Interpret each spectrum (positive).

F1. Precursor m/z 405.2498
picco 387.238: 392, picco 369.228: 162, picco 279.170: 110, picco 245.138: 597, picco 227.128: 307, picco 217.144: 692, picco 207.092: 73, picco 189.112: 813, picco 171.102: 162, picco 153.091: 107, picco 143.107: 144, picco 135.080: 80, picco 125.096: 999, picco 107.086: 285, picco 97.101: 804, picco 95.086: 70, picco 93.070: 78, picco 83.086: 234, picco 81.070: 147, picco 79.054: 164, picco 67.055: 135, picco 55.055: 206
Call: Ion formula probably C20H37O8+. It comes off at 225 s.
Assigned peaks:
55.055 C4H7+
67.055 C5H7+
79.054 C6H7+
81.070 C6H9+
83.086 C6H11+
93.070 C7H9+
95.086 C7H11+
97.101 C7H13+
107.086 C8H11+
125.096 C8H13O+
135.080 C9H11O+
143.107 C8H15O2+
153.091 C9H13O2+
171.102 C9H15O3+
189.112 C9H17O4+
217.144 C11H21O4+
227.128 C12H19O4+
245.138 C12H21O5+
369.228 C20H33O6+ (2 H2O lost)
387.238 C20H35O7+ (H2O lost)

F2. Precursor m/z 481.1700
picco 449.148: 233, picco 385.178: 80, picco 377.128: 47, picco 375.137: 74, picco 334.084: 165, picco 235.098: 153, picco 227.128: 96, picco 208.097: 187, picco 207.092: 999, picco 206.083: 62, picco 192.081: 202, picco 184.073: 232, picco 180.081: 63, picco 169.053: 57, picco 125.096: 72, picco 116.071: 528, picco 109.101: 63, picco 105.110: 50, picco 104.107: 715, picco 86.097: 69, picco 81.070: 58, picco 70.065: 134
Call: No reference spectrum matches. Formula: undetermined. Small ions: 116.071 C5H10NO2+, 109.101 C8H13+, 104.107 C5H14NO+, 86.097 C5H12N+, 81.070 C6H9+, 70.065 C4H8N+. It comes off at 226 s.

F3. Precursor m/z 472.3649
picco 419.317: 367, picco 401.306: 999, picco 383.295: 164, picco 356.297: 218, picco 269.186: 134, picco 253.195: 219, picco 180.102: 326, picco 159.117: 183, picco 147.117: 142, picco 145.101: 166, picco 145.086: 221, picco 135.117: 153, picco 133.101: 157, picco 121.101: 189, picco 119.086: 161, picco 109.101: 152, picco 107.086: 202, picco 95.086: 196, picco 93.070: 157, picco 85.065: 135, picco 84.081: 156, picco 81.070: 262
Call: Ion formula probably C26H50NO6+. Estimated probability 0.81. It comes off at 226 s.
Assigned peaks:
81.070 C6H9+
85.065 C5H9O+
93.070 C7H9+
95.086 C7H11+
107.086 C8H11+
109.101 C8H13+
119.086 C9H11+
133.101 C10H13+
135.117 C10H15+
145.086 C7H13O3+
145.101 C11H13+
147.117 C11H15+
159.117 C12H15+
180.102 C10H14NO2+
253.195 C19H25+
356.297 C24H38NO+
383.295 C26H39O2+ (H11NO4 lost)
401.306 C26H41O3+ (H9NO3 lost)
419.317 C26H43O4+ (2 H2O + NH3 lost)

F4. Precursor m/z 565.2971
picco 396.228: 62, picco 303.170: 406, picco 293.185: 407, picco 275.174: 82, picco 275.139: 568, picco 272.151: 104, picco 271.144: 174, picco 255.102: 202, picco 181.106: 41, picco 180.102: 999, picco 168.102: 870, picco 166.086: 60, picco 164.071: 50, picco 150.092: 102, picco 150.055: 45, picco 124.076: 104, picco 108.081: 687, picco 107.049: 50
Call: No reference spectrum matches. Formula candidates: C25H45N2O12+ (score 0.09, explains 98%). Small ions: 108.081 C7H10N+. It comes off at 228 s.

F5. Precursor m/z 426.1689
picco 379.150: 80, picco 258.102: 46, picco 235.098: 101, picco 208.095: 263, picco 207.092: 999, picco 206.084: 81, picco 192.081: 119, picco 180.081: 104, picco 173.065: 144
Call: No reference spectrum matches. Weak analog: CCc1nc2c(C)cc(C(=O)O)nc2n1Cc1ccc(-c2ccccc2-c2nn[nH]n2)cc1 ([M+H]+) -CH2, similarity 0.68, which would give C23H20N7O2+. Formula: undetermined. It comes off at 231 s.

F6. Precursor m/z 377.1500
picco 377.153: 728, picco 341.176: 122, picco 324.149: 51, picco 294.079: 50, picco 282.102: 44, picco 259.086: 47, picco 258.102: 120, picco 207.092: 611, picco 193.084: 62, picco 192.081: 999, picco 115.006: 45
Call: Ion formula probably C22H22ClN4+. Estimated probability 0.57. It comes off at 231 s.
Assigned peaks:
115.006 C4H4ClN2+
192.081 C14H10N+
207.092 C14H11N2+
258.102 C17H12N3+
294.079 C17H13ClN3+ (C5H9N lost)
341.176 C22H21N4+ (HCl lost)
377.153 precursor

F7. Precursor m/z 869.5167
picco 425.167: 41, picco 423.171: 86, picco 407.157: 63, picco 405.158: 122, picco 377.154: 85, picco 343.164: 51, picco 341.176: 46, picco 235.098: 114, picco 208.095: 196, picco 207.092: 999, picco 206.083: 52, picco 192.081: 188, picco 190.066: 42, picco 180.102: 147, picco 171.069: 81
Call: Ion formula probably C46H74N2NaO12+. This ion alone may not settle the call. Estimated probability 0.54. It comes off at 232 s.
Assigned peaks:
180.102 C10H14NO2+
190.066 C14H8N+
192.081 C14H10N+
207.092 C14H11N2+
235.098 C13H15O4+
341.176 C21H25O4+

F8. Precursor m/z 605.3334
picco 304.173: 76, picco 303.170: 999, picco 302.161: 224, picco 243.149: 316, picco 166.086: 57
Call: Ion C34H45N4O6+, likely [2M+H]+ of C17H22N2O3; structure open. This ion alone may not settle the call. Estimated probability 0.84. It comes off at 236 s.
Assigned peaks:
166.086 C9H12NO2+
243.149 C15H19N2O+
302.161 C14H24NO6+
303.170 C17H23N2O3+

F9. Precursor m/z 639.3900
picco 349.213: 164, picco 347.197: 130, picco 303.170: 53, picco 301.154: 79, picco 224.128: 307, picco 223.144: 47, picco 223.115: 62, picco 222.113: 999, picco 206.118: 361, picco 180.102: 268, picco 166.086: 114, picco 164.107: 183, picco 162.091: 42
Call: Ion formula probably C39H51N4O4+. Estimated probability 0.58. It comes off at 237 s.
Chance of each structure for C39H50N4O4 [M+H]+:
COc1ccc(C2CCC(CN(C(=O)C3CCC(NC(=O)C4CC(=O)C4)CC3)c3cccc(-c4cnn(C(C)C)c4)c3)CC2)cc1C: 0.15
COc1ccc(C2CCC(CN(C(=O)C3CCC(NC(=O)CCC(C)=O)CC3)c3cccc(-c4cnn(C5CC5)c4)c3)CC2)cc1C: 0.06
something else: 0.79
Assigned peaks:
162.091 C10H12NO+
164.107 C10H14NO+
166.086 C9H12NO2+
180.102 C10H14NO2+
206.118 C12H16NO2+
222.113 C12H16NO3+
223.144 C12H19N2O2+
224.128 C12H18NO3+
301.154 C17H21N2O3+
303.170 C17H23N2O3+
347.197 C19H27N2O4+
349.213 C19H29N2O4+

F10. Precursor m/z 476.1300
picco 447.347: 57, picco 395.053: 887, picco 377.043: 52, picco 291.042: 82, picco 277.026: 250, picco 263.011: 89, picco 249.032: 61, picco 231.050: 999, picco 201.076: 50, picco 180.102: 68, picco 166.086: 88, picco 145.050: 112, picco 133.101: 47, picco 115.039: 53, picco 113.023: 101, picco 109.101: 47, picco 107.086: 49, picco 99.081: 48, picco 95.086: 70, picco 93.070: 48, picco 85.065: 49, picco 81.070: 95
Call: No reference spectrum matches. Formula: undetermined. Small ions: 115.039 C5H7O3+, 113.023 C5H5O3+, 95.086 C7H11+, 81.070 C6H9+. It comes off at 238 s.

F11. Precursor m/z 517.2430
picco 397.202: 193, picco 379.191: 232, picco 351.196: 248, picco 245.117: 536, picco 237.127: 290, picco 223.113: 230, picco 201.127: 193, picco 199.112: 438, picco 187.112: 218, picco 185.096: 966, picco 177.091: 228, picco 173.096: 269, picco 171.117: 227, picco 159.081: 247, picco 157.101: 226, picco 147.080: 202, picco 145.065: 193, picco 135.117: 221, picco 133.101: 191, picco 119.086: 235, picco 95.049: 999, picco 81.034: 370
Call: Ion C28H37O9+, likely [M+H]+ of C28H36O9; structure open. Estimated probability 0.81. It comes off at 239 s.
Assigned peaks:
81.034 C5H5O+
95.049 C6H7O+
119.086 C9H11+
133.101 C10H13+
135.117 C10H15+
145.065 C10H9O+
147.080 C10H11O+
157.101 C12H13+
159.081 C11H11O+
171.117 C13H15+
173.096 C12H13O+
177.091 C11H13O2+
185.096 C13H13O+
187.112 C13H15O+
199.112 C14H15O+
201.127 C14H17O+
223.113 C16H15O+
237.127 C17H17O+
245.117 C15H17O3+
351.196 C23H27O3+
379.191 C24H27O4+
397.202 C24H29O5+

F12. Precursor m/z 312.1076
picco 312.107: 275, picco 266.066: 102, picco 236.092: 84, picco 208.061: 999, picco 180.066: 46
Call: Ion C14H18NO7+, likely [M+H]+ of C14H17NO7; structure open. Estimated probability 0.88. It comes off at 240 s.
Assigned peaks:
180.066 C9H10NO3+
208.061 C10H10NO4+
236.092 C12H14NO4+ (C2H4O3 lost)
266.066 C12H12NO6+ (C2H6O lost)
312.107 precursor

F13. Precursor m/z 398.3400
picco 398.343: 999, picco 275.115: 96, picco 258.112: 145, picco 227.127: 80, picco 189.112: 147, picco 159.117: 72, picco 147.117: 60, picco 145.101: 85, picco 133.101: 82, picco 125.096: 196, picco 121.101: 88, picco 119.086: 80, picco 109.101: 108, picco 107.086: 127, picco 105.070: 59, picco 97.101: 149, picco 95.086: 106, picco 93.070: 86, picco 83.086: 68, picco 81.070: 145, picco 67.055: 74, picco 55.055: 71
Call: Ion formula probably C27H44NO+. This ion alone may not settle the call. Estimated probability 0.59. It comes off at 240 s.
Assigned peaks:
55.055 C4H7+
67.055 C5H7+
81.070 C6H9+
83.086 C6H11+
93.070 C7H9+
95.086 C7H11+
97.101 C7H13+
105.070 C8H9+
107.086 C8H11+
109.101 C8H13+
119.086 C9H11+
125.096 C8H13O+
133.101 C10H13+
145.101 C11H13+
147.117 C11H15+
159.117 C12H15+
398.343 precursor

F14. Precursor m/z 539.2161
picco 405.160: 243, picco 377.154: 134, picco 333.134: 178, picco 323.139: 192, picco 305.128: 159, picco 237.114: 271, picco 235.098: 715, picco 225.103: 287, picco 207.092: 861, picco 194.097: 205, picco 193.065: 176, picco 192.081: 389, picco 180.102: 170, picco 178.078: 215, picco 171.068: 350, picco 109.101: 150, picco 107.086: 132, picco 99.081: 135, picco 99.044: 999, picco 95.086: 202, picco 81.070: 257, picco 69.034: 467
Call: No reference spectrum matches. Formula: undetermined. Small ions: 109.101 C8H13+, 107.086 C8H11+, 95.086 C7H11+, 81.070 C6H9+, 69.034 C4H5O+. It comes off at 241 s.

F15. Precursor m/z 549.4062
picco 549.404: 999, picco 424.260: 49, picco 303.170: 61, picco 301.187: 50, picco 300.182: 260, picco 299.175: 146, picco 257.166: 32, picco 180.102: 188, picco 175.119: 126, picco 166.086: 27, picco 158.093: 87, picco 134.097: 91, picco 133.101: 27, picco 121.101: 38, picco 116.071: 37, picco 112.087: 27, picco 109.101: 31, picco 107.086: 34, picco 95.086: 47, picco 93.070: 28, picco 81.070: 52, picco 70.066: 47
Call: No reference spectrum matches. Formula: undetermined. Small ions: 134.097 C9H12N+, 133.101 C10H13+, 116.071 C5H10NO2+, 109.101 C8H13+, 107.086 C8H11+, 95.086 C7H11+, 93.070 C7H9+, 81.070 C6H9+, 70.066 C4H8N+. It comes off at 241 s.

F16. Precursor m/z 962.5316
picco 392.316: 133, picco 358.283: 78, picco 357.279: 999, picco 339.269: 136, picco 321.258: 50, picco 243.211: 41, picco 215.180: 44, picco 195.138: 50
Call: Likely CC(CCC(=O)O)C1CCC2C3CCC4CC(OS(=O)(=O)O)CCC4(C)C3CC(O)C12C or a close isomer (C24H40O7S, [2M+NH4]+). This ion alone may not settle the call. Estimated probability 0.76. It comes off at 243 s.
Assigned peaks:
195.138 C12H19O2+
215.180 C16H23+
243.211 C18H27+
321.258 C24H33+
339.269 C24H35O+
357.279 C24H37O2+
392.316 C24H42NO3+

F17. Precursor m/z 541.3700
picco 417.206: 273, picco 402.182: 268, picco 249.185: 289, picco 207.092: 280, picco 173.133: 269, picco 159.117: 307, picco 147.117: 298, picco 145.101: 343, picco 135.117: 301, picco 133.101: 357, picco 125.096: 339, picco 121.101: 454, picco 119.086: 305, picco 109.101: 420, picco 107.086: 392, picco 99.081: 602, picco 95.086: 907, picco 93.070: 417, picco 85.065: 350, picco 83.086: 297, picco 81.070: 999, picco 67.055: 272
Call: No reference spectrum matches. Formula candidates: C34H53O3S+ (score 0.10, explains 92%). Small ions: 173.133 C13H17+, 159.117 C12H15+, 147.117 C11H15+, 145.101 C11H13+, 135.117 C10H15+, 133.101 C10H13+, 119.086 C9H11+, 109.101 C8H13+, 107.086 C8H11+, 95.086 C7H11+, 93.070 C7H9+, 85.065 C5H9O+, 83.086 C6H11+, 81.070 C6H9+, 67.055 C5H7+. It comes off at 244 s.

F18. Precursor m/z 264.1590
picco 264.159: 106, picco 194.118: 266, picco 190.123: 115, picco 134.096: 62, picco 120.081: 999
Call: Tentatively Phe-C6:0, CCCCCC(=O)NC(Cc1ccccc1)C(=O)O or a related isomer (C15H21NO3, [M+H]+). Likely class: Carboxylic acids and derivatives. Estimated probability 0.65. It comes off at 244 s.
Assigned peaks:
120.081 C8H10N+
134.096 C9H12N+
190.123 C12H16NO+ (C3H6O2 lost)
194.118 C11H16NO2+ (C4H6O lost)
264.159 precursor

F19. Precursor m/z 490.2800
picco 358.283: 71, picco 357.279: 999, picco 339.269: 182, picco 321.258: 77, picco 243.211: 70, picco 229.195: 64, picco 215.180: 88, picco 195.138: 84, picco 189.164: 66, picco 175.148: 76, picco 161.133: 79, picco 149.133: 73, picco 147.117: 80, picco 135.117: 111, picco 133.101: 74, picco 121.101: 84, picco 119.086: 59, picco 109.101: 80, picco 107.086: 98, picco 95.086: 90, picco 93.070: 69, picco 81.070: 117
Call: Ion formula C24H44NO7S+; adduct and structure open. It comes off at 245 s.

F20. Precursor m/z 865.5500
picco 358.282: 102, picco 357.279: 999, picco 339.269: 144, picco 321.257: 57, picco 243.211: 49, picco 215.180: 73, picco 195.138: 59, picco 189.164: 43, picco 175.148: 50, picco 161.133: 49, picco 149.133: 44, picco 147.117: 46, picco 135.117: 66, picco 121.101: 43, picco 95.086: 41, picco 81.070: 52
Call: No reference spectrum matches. Formula: undetermined. Small ions: 135.117 C10H15+, 81.070 C6H9+. It comes off at 245 s.

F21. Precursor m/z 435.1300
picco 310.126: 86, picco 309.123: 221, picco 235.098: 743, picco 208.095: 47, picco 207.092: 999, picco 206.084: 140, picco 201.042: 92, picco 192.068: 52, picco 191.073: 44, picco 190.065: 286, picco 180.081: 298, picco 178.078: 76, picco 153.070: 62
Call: Ion C22H20ClN6O2+, likely [M+H]+ of C22H19ClN6O2; structure open. Estimated probability 0.80. It comes off at 246 s.
Assigned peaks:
153.070 C12H9+
180.081 C13H10N+
190.065 C14H8N+
201.042 C8H10ClN2O2+
206.084 C14H10N2+•
207.092 C14H11N2+
235.098 C14H11N4+

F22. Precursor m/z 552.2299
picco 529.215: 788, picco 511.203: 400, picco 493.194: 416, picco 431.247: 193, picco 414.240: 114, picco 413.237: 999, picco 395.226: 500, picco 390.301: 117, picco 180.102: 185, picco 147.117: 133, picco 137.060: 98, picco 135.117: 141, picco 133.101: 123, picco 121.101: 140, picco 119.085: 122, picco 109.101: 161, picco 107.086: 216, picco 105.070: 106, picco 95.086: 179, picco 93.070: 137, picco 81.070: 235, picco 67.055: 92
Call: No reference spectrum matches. Formula: undetermined. Small ions: 147.117 C11H15+, 135.117 C10H15+, 133.101 C10H13+, 119.085 C9H11+, 109.101 C8H13+, 107.086 C8H11+, 105.070 C8H9+, 95.086 C7H11+, 93.070 C7H9+, 81.070 C6H9+, 67.055 C5H7+. It comes off at 246 s.

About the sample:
Species: Homo sapiens
Instrument: Q Exactive
Sample: material: feces; extract: ethanol-water (9:1); method: C18 positive ESI, Q Exactive; clinical group: healthy
Title: Amerindians UrbanizationGradient
MassIVE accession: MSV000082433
